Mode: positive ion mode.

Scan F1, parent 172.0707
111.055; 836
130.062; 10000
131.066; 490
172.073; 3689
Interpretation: Best ion formula, uncertain: C6H10N3O3+. Observed at 557 s.

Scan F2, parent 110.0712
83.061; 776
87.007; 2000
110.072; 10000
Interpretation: Composition C5H8N3+; not identified further. This scan alone may not settle the call. Observed at 557 s.

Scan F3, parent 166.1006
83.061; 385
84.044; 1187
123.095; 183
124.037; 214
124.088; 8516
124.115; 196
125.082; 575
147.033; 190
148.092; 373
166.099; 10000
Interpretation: Formula: undetermined. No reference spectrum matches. Observed at 564 s.

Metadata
Organism: Homo sapiens
Acquired on: maXis impact HD
Material: stool (fecal swab)
Method: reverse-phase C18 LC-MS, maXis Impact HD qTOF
Extract: 90% ethanol-water
Data set: American Gut Phase 1 - Metabolomics
MassIVE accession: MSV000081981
